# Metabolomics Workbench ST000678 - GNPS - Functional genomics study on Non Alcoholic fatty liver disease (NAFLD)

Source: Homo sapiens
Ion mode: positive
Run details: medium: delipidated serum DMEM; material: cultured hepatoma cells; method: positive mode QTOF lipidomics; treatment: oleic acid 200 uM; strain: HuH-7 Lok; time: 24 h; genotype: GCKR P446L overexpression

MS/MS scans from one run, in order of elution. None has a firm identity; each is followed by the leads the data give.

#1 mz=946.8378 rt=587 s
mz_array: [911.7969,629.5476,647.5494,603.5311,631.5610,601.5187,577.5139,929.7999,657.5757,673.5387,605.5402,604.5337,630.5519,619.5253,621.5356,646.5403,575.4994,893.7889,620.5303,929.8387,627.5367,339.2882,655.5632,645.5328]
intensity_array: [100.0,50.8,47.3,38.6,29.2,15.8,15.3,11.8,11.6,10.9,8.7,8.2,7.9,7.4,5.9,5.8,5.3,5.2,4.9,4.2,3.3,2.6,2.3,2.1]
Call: Ion formula probably C59H112NO7+.

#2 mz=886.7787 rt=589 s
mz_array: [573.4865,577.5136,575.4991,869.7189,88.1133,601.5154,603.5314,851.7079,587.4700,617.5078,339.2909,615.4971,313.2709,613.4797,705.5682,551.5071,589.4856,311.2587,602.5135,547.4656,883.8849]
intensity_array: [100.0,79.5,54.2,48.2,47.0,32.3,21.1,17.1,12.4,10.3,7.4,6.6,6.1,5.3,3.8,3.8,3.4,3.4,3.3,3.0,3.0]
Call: Ion formula C56H104NO6+; adduct and structure open. A better scan would help confirm this.

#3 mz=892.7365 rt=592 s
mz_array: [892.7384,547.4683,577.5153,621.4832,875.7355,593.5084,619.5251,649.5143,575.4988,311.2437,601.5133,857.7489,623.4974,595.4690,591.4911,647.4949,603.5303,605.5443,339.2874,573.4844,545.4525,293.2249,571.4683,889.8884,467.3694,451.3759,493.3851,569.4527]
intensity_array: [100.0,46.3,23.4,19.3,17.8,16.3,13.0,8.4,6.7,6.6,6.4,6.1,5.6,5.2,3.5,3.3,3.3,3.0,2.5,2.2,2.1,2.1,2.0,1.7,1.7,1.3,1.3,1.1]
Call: Ion formula probably C57H98NO6+. A better scan would help confirm this.

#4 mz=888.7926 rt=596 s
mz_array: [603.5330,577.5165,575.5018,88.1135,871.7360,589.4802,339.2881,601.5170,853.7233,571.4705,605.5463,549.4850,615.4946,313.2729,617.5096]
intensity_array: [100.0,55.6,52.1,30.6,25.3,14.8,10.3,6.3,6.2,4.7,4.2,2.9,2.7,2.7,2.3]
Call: Ion formula probably C56H106NO6+.
Peaks:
  603.5330 C39H71O4+
  601.5170 C39H69O4+
  589.4802 C37H65O5+
  577.5165 C37H69O4+
  575.5018 C37H67O4+
  339.2881 C21H39O3+

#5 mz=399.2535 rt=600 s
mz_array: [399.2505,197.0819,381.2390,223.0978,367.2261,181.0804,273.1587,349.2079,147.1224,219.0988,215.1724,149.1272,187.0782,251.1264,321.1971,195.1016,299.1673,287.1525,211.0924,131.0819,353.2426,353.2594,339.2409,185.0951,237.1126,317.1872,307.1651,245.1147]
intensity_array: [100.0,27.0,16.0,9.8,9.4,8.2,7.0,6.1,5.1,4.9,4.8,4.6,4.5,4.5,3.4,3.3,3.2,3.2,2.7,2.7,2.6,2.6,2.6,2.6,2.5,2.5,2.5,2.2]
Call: Ion formula probably C25H35O4+. A better scan would help confirm this.

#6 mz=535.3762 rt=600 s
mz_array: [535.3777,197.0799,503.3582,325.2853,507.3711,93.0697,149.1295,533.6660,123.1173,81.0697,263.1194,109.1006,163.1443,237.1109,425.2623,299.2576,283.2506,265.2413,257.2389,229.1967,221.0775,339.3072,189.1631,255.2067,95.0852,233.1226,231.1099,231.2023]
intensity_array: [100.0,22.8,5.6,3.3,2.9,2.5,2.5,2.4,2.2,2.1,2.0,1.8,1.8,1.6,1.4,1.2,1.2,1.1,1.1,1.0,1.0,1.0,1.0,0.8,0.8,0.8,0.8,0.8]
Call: By mass alone: 123.1173 C9H15+, 109.1006 C8H13+, 93.0697 C7H9+, 81.0697 C6H9+. No confident formula. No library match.

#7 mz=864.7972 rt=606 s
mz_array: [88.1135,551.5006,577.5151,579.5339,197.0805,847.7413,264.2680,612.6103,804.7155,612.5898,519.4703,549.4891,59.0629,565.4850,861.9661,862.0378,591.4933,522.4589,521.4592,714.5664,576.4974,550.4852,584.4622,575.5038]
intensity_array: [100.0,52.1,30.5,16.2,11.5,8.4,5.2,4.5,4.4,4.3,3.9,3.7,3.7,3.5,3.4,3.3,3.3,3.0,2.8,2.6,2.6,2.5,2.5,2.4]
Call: Ion formula C54H106NO6+; adduct and structure open. A better scan would help confirm this.

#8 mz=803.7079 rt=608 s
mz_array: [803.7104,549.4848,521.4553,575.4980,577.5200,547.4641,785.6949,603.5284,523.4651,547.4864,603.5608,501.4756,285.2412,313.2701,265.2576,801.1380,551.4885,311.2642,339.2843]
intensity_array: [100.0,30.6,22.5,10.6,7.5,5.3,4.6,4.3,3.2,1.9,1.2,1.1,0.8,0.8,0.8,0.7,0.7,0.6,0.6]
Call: Ion formula probably C51H95O6+.
Peaks:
  803.7104 precursor
  577.5200 C37H69O4+
  549.4848 C35H65O4+
  521.4553 C33H61O4+

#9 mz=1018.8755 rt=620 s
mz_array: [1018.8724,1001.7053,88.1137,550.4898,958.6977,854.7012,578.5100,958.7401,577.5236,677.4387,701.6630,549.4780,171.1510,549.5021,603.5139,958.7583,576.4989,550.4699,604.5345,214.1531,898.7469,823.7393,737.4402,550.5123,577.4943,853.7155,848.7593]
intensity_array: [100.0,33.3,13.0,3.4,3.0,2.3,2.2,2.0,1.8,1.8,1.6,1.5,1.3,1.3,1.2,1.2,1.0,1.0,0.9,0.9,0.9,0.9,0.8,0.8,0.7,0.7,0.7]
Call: Ion formula probably C66H116NO6+. A better scan would help confirm this.

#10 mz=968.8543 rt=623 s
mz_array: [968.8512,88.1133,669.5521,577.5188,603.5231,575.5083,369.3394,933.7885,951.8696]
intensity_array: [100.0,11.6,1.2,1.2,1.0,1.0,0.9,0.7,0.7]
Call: Ion formula probably C62H112NO6+. What was isolated is the M+2 isotope of that ion.

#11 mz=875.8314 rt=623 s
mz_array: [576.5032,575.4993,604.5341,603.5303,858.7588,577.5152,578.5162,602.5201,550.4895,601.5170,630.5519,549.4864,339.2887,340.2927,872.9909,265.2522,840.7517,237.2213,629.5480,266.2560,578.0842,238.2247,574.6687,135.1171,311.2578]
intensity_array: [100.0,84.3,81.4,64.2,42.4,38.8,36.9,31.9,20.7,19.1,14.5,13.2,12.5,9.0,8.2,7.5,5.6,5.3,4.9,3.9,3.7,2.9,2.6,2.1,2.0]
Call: Ion formula probably C57H109O5+. What was isolated is the M+2 isotope of that ion.

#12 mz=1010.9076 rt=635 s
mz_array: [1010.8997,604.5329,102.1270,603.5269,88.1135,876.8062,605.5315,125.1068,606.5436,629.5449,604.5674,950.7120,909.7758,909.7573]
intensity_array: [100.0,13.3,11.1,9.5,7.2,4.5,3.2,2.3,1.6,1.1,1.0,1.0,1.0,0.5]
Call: By mass alone: 125.1068 C7H13N2+, 102.1270 C6H16N+. No confident formula. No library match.

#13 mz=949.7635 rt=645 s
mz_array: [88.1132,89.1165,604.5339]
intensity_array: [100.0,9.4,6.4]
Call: Ion formula probably C59H106KO6+. Another ion of the same compound would help confirm this.

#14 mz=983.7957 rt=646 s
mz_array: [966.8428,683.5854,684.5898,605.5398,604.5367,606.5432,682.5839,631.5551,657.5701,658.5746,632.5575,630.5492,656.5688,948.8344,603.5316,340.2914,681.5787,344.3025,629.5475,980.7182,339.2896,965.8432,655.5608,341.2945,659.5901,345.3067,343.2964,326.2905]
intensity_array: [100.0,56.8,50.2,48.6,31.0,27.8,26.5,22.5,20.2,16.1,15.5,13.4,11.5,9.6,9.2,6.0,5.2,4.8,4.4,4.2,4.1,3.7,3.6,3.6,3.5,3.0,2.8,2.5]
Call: Ion formula probably C63H108NaO6+. Another ion of the same compound would help confirm this.

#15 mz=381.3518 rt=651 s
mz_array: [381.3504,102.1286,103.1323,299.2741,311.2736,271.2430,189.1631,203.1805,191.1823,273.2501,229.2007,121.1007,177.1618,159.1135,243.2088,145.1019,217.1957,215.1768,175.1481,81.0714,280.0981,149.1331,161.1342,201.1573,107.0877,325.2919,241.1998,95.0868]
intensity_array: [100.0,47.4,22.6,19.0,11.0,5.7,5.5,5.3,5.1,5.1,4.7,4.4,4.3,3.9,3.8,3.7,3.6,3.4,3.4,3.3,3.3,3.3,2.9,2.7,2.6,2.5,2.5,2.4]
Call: By mass alone: 149.1331 C11H17+, 145.1019 C11H13+, 121.1007 C9H13+, 102.1286 C6H16N+. No confident formula. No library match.

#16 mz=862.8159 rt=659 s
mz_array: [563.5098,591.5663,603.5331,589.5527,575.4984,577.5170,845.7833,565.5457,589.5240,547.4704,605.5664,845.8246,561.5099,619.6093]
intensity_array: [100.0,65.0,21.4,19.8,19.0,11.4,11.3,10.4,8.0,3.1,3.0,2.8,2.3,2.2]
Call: Ion formula probably C55H108NO5+.

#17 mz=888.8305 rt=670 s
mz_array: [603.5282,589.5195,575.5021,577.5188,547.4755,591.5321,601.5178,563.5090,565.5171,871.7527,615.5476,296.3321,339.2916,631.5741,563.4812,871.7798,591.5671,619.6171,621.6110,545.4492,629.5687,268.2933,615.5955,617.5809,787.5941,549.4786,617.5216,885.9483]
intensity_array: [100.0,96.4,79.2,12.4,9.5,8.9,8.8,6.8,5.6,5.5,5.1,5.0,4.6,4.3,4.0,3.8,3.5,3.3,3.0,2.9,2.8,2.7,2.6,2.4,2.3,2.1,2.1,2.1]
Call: Ion formula C57H110NO5+; adduct and structure open.
Peaks:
  591.5321 C38H71O4+
  589.5195 C38H69O4+
  577.5188 C37H69O4+
  575.5021 C37H67O4+
  565.5171 C36H69O4+
  296.3321 C20H42N+

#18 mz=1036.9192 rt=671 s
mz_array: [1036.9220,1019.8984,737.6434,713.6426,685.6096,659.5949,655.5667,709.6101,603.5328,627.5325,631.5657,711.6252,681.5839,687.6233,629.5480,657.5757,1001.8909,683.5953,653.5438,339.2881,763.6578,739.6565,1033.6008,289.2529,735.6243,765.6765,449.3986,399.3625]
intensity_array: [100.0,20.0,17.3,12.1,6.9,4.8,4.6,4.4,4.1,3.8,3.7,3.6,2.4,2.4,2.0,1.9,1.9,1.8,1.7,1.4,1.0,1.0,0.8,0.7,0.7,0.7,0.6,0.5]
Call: Ion formula probably C67H122NO6+.
Peaks:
  1036.9220 precursor
  1019.8984 C67H119O6+
  1001.8909 C67H117O5+
  763.6578 C51H87O4+
  739.6565 C49H87O4+
  737.6434 C49H85O4+
  713.6426 C47H85O4+
  711.6252 C47H83O4+
  709.6101 C47H81O4+
  685.6096 C45H81O4+
  683.5953 C45H79O4+
  681.5839 C45H77O4+
  659.5949 C43H79O4+
  655.5667 C43H75O4+
  631.5657 C41H75O4+
  629.5480 C41H73O4+
  627.5325 C41H71O4+
  603.5328 C39H71O4+
  339.2881 C21H39O3+

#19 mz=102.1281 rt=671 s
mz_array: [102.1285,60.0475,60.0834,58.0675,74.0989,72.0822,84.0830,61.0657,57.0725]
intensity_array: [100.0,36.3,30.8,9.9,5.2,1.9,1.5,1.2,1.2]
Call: Ion formula probably C6H16N+.
